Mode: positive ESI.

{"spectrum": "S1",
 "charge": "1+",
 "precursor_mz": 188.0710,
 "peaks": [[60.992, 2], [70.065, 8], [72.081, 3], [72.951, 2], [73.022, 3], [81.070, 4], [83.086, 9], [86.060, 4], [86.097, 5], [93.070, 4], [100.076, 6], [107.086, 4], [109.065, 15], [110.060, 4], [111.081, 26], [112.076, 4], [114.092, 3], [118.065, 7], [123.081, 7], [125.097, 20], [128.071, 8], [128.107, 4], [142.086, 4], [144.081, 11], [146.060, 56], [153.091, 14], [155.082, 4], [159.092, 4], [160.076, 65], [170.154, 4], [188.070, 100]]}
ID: Ion formula probably C11H10NO2+. (p = 0.88). RT = 1.0 min.
Fragment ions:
188.070: C11H10NO2+ precursor
160.076: C10H10NO+ (CO lost)
146.060: C9H8NO+ (C2H2O lost)
144.081: C10H10N+ (CO2 lost)
118.065: C8H8N+ (C3H2O2 lost)

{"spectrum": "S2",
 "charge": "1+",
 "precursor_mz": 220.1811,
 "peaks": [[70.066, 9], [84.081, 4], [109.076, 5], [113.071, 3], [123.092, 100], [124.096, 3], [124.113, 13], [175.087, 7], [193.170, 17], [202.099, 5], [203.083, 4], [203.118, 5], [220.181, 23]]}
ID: Ion formula probably C13H22N3+. (p = 0.81). RT = 1.0 min.
Fragment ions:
220.181: C13H22N3+ precursor
193.170: C12H21N2+ (HCN lost)
124.113: C8H14N+ (C5H8N2 lost)
123.092: C7H11N2+ (C6H11N lost)
109.076: C6H9N2+ (C7H13N lost)
84.081: C5H10N+ (C8H12N2 lost)
70.066: C4H8N+ (C9H14N2 lost)

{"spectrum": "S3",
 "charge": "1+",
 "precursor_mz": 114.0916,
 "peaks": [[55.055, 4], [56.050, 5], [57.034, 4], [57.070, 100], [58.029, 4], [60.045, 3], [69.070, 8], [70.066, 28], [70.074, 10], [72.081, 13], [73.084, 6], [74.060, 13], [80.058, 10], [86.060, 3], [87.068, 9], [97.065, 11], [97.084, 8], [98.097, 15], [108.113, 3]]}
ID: Likely formula C6H11NO ([M+H]+, ion C6H12NO+). (p = 0.79). RT = 1.1 min.
Fragment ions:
97.065: C6H9O+ (NH3 lost)
74.060: C3H8NO+ (C3H4 lost)
72.081: C4H10N+ (C2H2O lost)
70.066: C4H8N+ (C2H4O lost)
69.070: C5H9+ (CH3NO lost)
58.029: C2H4NO+ (C4H8 lost)
57.070: C4H9+ (C2H3NO lost)
57.034: C3H5O+ (C3H7N lost)
56.050: C3H6N+ (C3H6O lost)

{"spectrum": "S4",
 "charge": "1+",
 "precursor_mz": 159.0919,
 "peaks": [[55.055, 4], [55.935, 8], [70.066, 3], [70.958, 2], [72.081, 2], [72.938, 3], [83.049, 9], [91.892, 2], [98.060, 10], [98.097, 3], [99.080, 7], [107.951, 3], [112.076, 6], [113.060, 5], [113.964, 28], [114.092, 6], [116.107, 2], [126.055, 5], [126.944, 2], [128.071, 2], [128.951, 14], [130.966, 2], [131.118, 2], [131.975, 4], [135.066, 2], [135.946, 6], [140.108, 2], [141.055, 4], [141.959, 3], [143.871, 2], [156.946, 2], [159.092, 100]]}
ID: Ion formula probably C10H11N2+. A better scan would help confirm this. RT = 1.0 min

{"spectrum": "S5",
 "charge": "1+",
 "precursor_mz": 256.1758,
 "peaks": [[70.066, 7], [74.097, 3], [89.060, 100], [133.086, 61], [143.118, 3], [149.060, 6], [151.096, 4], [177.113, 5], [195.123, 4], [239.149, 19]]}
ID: Tentatively pentaethylene glycol, OCCOCCOCCOCCOCCO (C10H22O6, [M+NH4]+). (p = 0.57). RT = 1.0 min.
Fragment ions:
239.149: C10H23O6+ (NH3 lost)
195.123: C8H19O5+ (C2H7NO lost)
177.113: C8H17O4+ (C2H9NO2 lost)
151.096: C6H15O4+ (C4H11NO2 lost)
133.086: C6H13O3+ (C4H13NO3 lost)
89.060: C4H9O2+ (C6H17NO4 lost)
Chance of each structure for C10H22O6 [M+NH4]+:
57% pentaethylene glycol, OCCOCCOCCOCCOCCO
43% none of these

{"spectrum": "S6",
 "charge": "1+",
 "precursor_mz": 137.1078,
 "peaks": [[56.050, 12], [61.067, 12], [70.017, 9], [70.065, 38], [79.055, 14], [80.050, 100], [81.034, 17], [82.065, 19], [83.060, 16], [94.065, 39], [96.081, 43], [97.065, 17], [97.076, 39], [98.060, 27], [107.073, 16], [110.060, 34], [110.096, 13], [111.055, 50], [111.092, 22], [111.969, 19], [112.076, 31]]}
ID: Ion formula probably C8H13N2+. (p = 0.82). RT = 1.0 min.
Fragment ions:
111.092: C6H11N2+ (C2H2 lost)
110.096: C7H12N+ (HCN lost)
107.073: C7H9N+•
97.076: C5H9N2+ (C3H4 lost)
96.081: C6H10N+ (C2H3N lost)
94.065: C6H8N+ (C2H5N lost)
83.060: C4H7N2+ (C4H6 lost)
82.065: C5H8N+ (C3H5N lost)
80.050: C5H6N+ (C3H7N lost)
79.055: C6H7+ (C2H6N2 lost)
70.065: C4H8N+ (C4H5N lost)
56.050: C3H6N+ (C5H7N lost)

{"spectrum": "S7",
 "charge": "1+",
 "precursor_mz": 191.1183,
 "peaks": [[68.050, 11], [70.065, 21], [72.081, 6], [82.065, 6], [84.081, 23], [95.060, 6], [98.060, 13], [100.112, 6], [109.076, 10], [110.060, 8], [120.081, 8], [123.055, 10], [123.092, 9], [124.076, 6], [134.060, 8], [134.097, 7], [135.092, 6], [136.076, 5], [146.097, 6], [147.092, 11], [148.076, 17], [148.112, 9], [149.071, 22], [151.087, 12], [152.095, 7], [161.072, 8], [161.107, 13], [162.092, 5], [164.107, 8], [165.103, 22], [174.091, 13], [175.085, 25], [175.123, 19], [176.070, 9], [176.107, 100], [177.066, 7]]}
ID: Ion formula probably C11H15N2O+. (p = 0.88). RT = 1.0 min.
Fragment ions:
174.091: C11H12NO+ (NH3 lost)
165.103: C9H13N2O+ (C2H2 lost)
164.107: C10H14NO+ (HCN lost)
162.092: C10H12NO+ (CH3N lost)
161.107: C10H13N2+ (CH2O lost)
161.072: C9H9N2O+ (C2H6 lost)
151.087: C8H11N2O+ (C3H4 lost)
149.071: C8H9N2O+ (C3H6 lost)
148.112: C10H14N+ (HNCO lost)
148.076: C9H10NO+ (C2H5N lost)
147.092: C9H11N2+ (C2H4O lost)
146.097: C10H12N+ (CH3NO lost)
136.076: C8H10NO+ (C3H5N lost)
135.092: C8H11N2+ (C3H4O lost)
134.097: C9H12N+ (C2H3NO lost)
134.060: C8H8NO+ (C3H7N lost)
124.076: C7H10NO+ (C4H5N lost)
123.092: C7H11N2+ (C4H4O lost)
123.055: C6H7N2O+ (C5H8 lost)
120.081: C8H10N+ (C3H5NO lost)
110.060: C6H8NO+ (C5H7N lost)
109.076: C6H9N2+ (C5H6O lost)
98.060: C5H8NO+ (C6H7N lost)
95.060: C5H7N2+ (C6H8O lost)
84.081: C5H10N+ (C6H5NO lost)
82.065: C5H8N+ (C6H7NO lost)
72.081: C4H10N+ (C7H5NO lost)
70.065: C4H8N+ (C7H7NO lost)
68.050: C4H6N+ (C7H9NO lost)

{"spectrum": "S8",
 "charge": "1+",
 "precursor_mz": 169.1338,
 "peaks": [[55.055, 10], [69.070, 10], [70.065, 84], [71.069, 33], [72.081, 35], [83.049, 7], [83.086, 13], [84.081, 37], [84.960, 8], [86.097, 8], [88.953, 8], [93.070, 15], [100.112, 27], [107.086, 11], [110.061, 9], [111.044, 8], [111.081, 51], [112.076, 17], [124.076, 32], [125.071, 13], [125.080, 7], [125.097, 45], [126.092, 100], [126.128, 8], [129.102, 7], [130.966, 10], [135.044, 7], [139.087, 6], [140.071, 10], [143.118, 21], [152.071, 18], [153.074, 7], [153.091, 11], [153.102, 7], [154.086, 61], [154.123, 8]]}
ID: Ion formula probably C9H17N2O+. (p = 0.75). RT = 1.0 min.
Fragment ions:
153.102: C8H13N2O+ (CH4 lost)
143.118: C7H15N2O+ (C2H2 lost)
139.087: C7H11N2O+ (C2H6 lost)
129.102: C6H13N2O+ (C3H4 lost)
126.128: C8H16N+ (HNCO lost)
126.092: C7H12NO+ (C2H5N lost)
125.097: C8H13O+ (CH4N2 lost)
125.071: C6H9N2O+ (C3H8 lost)
124.076: C7H10NO+ (C2H7N lost)
112.076: C6H10NO+ (C3H7N lost)
111.081: C7H11O+ (C2H6N2 lost)
110.061: C6H8NO+ (C3H9N lost)
107.086: C8H11+ (CH6N2O lost)
100.112: C6H14N+ (C3H3NO lost)
93.070: C7H9+ (C2H8N2O lost)
86.097: C5H12N+ (C4H5NO lost)
84.081: C5H10N+ (C4H7NO lost)
83.086: C6H11+ (C3H6N2O lost)
83.049: C5H7O+ (C4H10N2 lost)
72.081: C4H10N+ (C5H7NO lost)
70.065: C4H8N+ (C5H9NO lost)
69.070: C5H9+ (C4H8N2O lost)
55.055: C4H7+ (C5H10N2O lost)

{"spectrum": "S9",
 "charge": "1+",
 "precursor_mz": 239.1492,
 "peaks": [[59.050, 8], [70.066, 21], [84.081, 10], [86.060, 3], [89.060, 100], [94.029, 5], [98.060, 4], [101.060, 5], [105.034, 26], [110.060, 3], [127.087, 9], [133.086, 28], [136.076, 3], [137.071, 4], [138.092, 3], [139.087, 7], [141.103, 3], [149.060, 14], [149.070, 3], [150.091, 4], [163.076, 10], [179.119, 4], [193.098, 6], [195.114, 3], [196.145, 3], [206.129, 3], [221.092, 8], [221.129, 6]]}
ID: Low-mass fragments fit 139.087 C7H11N2O+, 133.086 C6H13O3+, 127.087 C6H11N2O+, 94.029 C5H4NO+, 89.060 C4H9O2+, 84.081 C5H10N+, 70.066 C4H8N+, 59.050 C3H7O+. Commonly read as 133.086 (polyethylene glycol unit), 89.060 (polyethylene glycol unit), 70.066 (proline immonium), though other structures fit. RT = 1.0 min

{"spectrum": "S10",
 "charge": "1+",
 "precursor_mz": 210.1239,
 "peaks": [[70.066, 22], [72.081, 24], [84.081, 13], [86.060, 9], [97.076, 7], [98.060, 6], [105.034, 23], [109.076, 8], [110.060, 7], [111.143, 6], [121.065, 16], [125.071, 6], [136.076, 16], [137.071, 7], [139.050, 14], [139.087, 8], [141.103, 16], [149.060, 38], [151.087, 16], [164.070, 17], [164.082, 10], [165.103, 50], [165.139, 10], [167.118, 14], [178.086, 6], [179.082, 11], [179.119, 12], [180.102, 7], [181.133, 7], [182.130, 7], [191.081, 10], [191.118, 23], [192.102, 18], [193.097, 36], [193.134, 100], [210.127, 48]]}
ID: Composition C10H16N3O2+; not identified further. (p = 0.91). RT = 1.0 min.
Fragment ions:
193.097: C10H13N2O2+ (NH3 lost)
182.130: C9H16N3O+ (CO lost)
179.082: C9H11N2O2+ (CH5N lost)
167.118: C9H15N2O+ (HNCO lost)
165.103: C9H13N2O+ (CH3NO lost)
164.082: C8H10N3O+ (C2H6O lost)
164.070: C9H10NO2+ (CH6N2 lost)
151.087: C8H11N2O+ (C2H5NO lost)
149.060: C9H9O2+ (CH7N3 lost)
141.103: C7H13N2O+ (C3H3NO lost)
139.087: C7H11N2O+ (C3H5NO lost)
139.050: C6H7N2O2+ (C4H9N lost)
137.071: C7H9N2O+ (C3H7NO lost)
136.076: C8H10NO+ (C2H6N2O lost)
125.071: C6H9N2O+ (C4H7NO lost)
121.065: C8H9O+ (C2H7N3O lost)
110.060: C6H8NO+ (C4H8N2O lost)
109.076: C6H9N2+ (C4H7NO2 lost)
105.034: C7H5O+ (C3H11N3O lost)
98.060: C5H8NO+ (C5H8N2O lost)
97.076: C5H9N2+ (C5H7NO2 lost)
86.060: C4H8NO+ (C6H8N2O lost)
84.081: C5H10N+ (C5H6N2O2 lost)
72.081: C4H10N+ (C6H6N2O2 lost)
70.066: C4H8N+ (C6H8N2O2 lost)

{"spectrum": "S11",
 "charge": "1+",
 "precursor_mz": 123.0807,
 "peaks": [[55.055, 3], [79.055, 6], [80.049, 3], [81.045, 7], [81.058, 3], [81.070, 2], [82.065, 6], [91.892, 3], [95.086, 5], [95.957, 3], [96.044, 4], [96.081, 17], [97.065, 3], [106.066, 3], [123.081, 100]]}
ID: Composition C8H11O+; not identified further. A better scan would help confirm this. RT = 1.0 min

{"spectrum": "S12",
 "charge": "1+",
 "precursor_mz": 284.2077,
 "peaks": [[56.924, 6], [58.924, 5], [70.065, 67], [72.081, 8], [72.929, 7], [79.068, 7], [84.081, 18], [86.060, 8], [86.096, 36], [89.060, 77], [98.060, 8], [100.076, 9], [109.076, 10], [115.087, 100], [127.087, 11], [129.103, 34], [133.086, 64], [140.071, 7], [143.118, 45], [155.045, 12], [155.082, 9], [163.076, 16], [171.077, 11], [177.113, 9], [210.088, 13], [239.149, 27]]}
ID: Composition C12H30NO6+; not identified further. A better scan would help confirm this. (p = 0.96). RT = 1.0 min.
Fragment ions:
239.149: C10H23O6+ (C2H7N lost)
133.086: C6H13O3+ (C6H17NO3 lost)
89.060: C4H9O2+ (C8H21NO4 lost)

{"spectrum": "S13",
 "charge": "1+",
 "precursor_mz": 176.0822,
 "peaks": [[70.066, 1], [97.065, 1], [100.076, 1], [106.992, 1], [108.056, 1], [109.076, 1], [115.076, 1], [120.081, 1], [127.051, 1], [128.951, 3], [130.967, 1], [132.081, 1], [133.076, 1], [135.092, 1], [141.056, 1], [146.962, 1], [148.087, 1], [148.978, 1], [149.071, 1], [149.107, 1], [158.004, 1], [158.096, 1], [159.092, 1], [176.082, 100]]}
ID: Composition C9H10N3O+; not identified further. A better scan would help confirm this. RT = 1.1 min

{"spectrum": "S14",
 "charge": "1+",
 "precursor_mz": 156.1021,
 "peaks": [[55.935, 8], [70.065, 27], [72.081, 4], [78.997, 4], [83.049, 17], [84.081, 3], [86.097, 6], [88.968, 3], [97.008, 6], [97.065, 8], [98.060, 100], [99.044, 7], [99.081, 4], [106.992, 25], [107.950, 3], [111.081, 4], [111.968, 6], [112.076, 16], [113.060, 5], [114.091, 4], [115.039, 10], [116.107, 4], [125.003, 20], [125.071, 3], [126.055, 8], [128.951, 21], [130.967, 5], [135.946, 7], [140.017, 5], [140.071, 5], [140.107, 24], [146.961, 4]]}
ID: Likely formula C8H13NO2 ([M+H]+, ion C8H14NO2+). (p = 0.85). RT = 1.1 min.
Fragment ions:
140.071: C7H10NO2+ (CH4 lost)
126.055: C6H8NO2+ (C2H6 lost)
113.060: C6H9O2+ (C2H5N lost)
112.076: C6H10NO+ (C2H4O lost)
99.081: C6H11O+ (C2H3NO lost)
99.044: C5H7O2+ (C3H7N lost)
98.060: C5H8NO+ (C3H6O lost)
97.065: C6H9O+ (C2H5NO lost)
86.097: C5H12N+ (C3H2O2 lost)
83.049: C5H7O+ (C3H7NO lost)
72.081: C4H10N+ (C4H4O2 lost)
70.065: C4H8N+ (C4H6O2 lost)

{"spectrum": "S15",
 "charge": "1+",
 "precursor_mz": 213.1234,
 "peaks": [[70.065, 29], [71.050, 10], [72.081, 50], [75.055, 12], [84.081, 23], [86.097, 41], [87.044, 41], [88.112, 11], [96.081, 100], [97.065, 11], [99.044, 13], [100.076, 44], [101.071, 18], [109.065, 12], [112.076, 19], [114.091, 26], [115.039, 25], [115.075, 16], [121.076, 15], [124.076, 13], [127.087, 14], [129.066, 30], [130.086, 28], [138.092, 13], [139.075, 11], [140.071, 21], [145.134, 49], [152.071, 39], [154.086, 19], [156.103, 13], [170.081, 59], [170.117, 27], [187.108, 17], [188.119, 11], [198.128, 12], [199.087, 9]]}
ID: Ion formula probably C10H17N2O3+. (p = 0.72). RT = 1.1 min.
Fragment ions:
187.108: C8H15N2O3+ (C2H2 lost)
170.117: C9H16NO2+ (HNCO lost)
170.081: C8H12NO3+ (C2H5N lost)
156.103: C8H14NO2+ (C2H3NO lost)
154.086: C8H12NO2+ (C2H5NO lost)
152.071: C8H10NO2+ (C2H7NO lost)
140.071: C7H10NO2+ (C3H7NO lost)
139.075: C8H11O2+ (C2H6N2O lost)
138.092: C8H12NO+ (C2H5NO2 lost)
130.086: C6H12NO2+ (C4H5NO lost)
129.066: C5H9N2O2+ (C5H8O lost)
127.087: C6H11N2O+ (C4H6O2 lost)
124.076: C7H10NO+ (C3H7NO2 lost)
121.076: C7H9N2+ (C3H8O3 lost)
115.075: C6H11O2+ (C4H6N2O lost)
115.039: C5H7O3+ (C5H10N2 lost)
114.091: C6H12NO+ (C4H5NO2 lost)
112.076: C6H10NO+ (C4H7NO2 lost)
109.065: C7H9O+ (C3H8N2O2 lost)
101.071: C4H9N2O+ (C6H8O2 lost)
100.076: C5H10NO+ (C5H7NO2 lost)
99.044: C5H7O2+ (C5H10N2O lost)
97.065: C6H9O+ (C4H8N2O2 lost)
96.081: C6H10N+ (C4H7NO3 lost)
88.112: C5H14N+ (C5H3NO3 lost)
87.044: C4H7O2+ (C6H10N2O lost)
86.097: C5H12N+ (C5H5NO3 lost)
84.081: C5H10N+ (C5H7NO3 lost)
75.055: C2H7N2O+ (C8H10O2 lost)
72.081: C4H10N+ (C6H7NO3 lost)
71.050: C4H7O+ (C6H10N2O2 lost)
70.065: C4H8N+ (C6H9NO3 lost)

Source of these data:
Source: Homo sapiens
MS platform: Q Exactive
Sample: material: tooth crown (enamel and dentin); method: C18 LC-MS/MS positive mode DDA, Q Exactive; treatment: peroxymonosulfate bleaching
Project: phase 3 300 human teeth samples
